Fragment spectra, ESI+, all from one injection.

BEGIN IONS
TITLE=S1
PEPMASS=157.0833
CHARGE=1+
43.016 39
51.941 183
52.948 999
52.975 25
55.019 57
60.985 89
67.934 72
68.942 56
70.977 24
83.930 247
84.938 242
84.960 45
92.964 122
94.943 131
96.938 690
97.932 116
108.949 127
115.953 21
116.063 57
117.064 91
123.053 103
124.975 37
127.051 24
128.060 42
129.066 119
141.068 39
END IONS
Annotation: Reads as inorganic or metal-containing ion.

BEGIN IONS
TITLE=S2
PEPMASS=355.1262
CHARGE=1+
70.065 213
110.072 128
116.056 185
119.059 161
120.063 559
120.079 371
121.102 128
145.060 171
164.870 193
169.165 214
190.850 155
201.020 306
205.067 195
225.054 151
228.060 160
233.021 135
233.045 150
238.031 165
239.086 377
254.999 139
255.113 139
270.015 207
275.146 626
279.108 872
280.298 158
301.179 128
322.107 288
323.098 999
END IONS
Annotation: By mass alone: 70.065 C4H8N+.

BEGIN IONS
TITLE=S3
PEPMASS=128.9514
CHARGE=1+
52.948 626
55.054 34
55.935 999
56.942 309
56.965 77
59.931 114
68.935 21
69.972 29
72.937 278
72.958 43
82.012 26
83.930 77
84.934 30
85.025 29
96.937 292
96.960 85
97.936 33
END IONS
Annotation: Reads as inorganic or metal-containing ion.

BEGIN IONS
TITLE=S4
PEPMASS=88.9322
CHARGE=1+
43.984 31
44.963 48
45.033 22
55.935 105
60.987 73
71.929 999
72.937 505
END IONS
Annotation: Reads as inorganic or metal-containing ion.

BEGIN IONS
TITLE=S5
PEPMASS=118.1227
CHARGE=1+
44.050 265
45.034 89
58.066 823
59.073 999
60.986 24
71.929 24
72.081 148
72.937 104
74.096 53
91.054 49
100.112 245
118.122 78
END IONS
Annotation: [M+H]+ of C6H15NO, probably N,N-Diethylethanolamine, CCN(CC)CCO. Class: Organonitrogen compounds.
Candidates for C6H15NO [M+H]+, with the chance of each: 0.79 N,N-Diethylethanolamine, CCN(CC)CCO; 0.21 other
Peak assignments: 118.122: precursor; 100.112: C6H14N+ loss of H2O; 74.096: C4H12N+ loss of C2H4O; 72.081: C4H10N+ loss of C2H6O; 58.066: C3H8N+ loss of C3H8O; 45.034: C2H5O+ loss of C4H11N; 44.050: C2H6N+ loss of C4H10O

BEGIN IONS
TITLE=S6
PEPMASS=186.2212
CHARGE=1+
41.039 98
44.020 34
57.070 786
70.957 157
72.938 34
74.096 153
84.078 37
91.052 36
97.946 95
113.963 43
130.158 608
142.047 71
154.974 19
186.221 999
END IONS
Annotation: Ion formula probably C12H28N+. This spectrum alone may not be enough to confirm it.
Peak assignments: 186.221: precursor; 130.158: C8H20N+ loss of C4H8; 74.096: C4H12N+ loss of C8H16; 57.070: C4H9+ loss of C8H19N; 41.039: C3H5+ loss of C9H23N

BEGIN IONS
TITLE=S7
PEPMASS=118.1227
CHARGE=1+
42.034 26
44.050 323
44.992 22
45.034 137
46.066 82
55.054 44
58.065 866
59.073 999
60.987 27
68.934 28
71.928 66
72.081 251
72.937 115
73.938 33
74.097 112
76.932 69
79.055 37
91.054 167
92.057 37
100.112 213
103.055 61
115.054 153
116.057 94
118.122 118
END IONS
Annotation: [M+H]+ of C6H15NO, probably N,N-Diethylethanolamine, CCN(CC)CCO. Class: Organonitrogen compounds.
Candidates for C6H15NO [M+H]+, with the chance of each: 0.78 N,N-Diethylethanolamine, CCN(CC)CCO; 0.22 other
Peak assignments: 118.122: precursor; 100.112: C6H14N+ loss of H2O; 74.097: C4H12N+ loss of C2H4O; 72.081: C4H10N+ loss of C2H6O; 58.065: C3H8N+ loss of C3H8O; 55.054: C4H7+ loss of C2H9NO; 46.066: C2H8N+ loss of C4H8O; 45.034: C2H5O+ loss of C4H11N; 44.050: C2H6N+ loss of C4H10O

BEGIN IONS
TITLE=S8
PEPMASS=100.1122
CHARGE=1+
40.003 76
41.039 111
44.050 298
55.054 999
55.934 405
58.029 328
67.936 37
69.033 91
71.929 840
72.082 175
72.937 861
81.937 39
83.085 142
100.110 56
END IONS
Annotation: C6H14N+; most likely C6H13N as [M+H]+. No structure assigned. Much of the strong signal is not assigned to this ion.

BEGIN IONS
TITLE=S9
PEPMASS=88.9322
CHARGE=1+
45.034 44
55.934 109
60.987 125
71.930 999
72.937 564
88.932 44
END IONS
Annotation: Reads as inorganic or metal-containing ion.

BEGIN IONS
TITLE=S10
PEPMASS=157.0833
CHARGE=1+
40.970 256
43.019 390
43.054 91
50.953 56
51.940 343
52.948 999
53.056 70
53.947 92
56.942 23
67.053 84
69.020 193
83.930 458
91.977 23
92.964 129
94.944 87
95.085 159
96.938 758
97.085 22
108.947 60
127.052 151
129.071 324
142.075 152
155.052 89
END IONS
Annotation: By mass alone: 43.054 C3H7+.

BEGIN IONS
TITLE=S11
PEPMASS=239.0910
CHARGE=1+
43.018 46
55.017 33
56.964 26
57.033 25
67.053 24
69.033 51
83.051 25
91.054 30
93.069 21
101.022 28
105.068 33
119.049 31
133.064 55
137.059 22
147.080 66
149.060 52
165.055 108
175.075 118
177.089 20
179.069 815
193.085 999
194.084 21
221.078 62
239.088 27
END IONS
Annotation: C12H15O5+; most likely C12H14O5 as [M+H]+. No structure assigned.
Candidates for C12H14O5 [M+H]+, with the chance of each: 0.40 3-carboxy-4-methyl-5-propylene-2-furanpropanoic acid, CC=Cc1oc(CCC(=O)O)c(C(=O)O)c1C; 0.05 3,4-dimethyl-5-carboxyethyl-2-furanacrylic acid, Cc1c(C=CC(=O)O)oc(CCC(=O)O)c1C; 0.55 other
Peak assignments: 193.085: C11H13O3+ loss of CH2O2; 179.069: C10H11O3+ loss of C2H4O2; 175.075: C11H11O2+ loss of CH2O2 + H2O; 165.055: C9H9O3+ loss of C3H6O2; 149.060: C9H9O2+ loss of C3H6O3; 147.080: C10H11O+ loss of C2H4O4; 133.064: C9H9O+ loss of C3H6O4; 69.033: C4H5O+ loss of C8H10O4; 43.018: C2H3O+ loss of C10H12O4

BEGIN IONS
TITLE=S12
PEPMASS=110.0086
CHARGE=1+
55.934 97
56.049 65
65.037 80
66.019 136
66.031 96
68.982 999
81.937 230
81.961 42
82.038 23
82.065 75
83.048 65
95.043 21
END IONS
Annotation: Reads as inorganic or metal-containing ion.

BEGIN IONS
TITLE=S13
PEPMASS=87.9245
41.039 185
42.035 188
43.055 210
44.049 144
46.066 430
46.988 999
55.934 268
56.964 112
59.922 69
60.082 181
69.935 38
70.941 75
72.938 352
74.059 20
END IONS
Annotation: No confident match or formula.

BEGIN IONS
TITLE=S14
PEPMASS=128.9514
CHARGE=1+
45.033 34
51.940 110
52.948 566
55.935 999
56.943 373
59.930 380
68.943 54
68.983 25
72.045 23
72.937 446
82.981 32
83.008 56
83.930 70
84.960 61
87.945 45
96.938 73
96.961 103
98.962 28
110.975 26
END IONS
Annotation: Reads as inorganic or metal-containing ion.

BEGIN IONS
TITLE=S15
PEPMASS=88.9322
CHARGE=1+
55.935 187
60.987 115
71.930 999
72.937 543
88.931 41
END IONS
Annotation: Reads as inorganic or metal-containing ion.

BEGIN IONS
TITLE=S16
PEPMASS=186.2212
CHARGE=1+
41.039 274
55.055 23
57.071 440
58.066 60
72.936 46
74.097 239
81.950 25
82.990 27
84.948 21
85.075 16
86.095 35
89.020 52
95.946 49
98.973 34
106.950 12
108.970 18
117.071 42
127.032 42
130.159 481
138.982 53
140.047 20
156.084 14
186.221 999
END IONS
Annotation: Ion formula probably C12H28N+. This spectrum alone may not be enough to confirm it.
Peak assignments: 186.221: precursor; 130.159: C8H20N+ loss of C4H8; 86.095: C5H12N+ loss of C7H16; 74.097: C4H12N+ loss of C8H16; 57.071: C4H9+ loss of C8H19N; 55.055: C4H7+ loss of C8H21N; 41.039: C3H5+ loss of C9H23N

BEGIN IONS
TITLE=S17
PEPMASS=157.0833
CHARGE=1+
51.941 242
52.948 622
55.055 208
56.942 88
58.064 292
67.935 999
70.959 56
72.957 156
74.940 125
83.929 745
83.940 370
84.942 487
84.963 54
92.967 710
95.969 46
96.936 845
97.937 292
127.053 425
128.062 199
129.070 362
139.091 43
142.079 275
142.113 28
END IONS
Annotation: Unassigned.

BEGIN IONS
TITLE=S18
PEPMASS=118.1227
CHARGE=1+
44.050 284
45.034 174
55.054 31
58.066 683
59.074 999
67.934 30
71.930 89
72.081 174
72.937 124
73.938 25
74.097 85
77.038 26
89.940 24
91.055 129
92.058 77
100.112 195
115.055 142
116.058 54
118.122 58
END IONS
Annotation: [M+H]+ of C6H15NO; best candidate, uncertain: N,N-Diethylethanolamine, CCN(CC)CCO. This spectrum alone may not be enough to confirm it.
Candidates for C6H15NO [M+H]+, with the chance of each: 0.55 N,N-Diethylethanolamine, CCN(CC)CCO; 0.45 other
Peak assignments: 118.122: precursor; 100.112: C6H14N+ loss of H2O; 74.097: C4H12N+ loss of C2H4O; 72.081: C4H10N+ loss of C2H6O; 58.066: C3H8N+ loss of C3H8O; 45.034: C2H5O+ loss of C4H11N; 44.050: C2H6N+ loss of C4H10O

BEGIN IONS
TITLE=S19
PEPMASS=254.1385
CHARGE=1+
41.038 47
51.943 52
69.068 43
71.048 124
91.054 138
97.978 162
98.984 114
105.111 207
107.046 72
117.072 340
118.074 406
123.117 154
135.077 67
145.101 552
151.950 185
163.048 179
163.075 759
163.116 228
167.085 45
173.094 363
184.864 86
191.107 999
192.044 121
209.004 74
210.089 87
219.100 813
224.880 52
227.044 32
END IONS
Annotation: Losses from the precursor: H2O + NH3 to 219.100, C3H9NO2 to 163.075. Tentative formulas, best first: C13H20NO4+ (45% of fragment height). If C13H20NO4+: assigned ions: 219.100 C13H15O3+, 191.107 C12H15O2+, 163.075 C10H11O2+, 145.101 C11H13+, 123.117 C9H15+, 91.054 C7H7+, 71.048 C4H7O+, 41.038 C3H5+.

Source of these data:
Source: Homo sapiens
Acquired on: 6545 Q-TOF LC/MS
Project: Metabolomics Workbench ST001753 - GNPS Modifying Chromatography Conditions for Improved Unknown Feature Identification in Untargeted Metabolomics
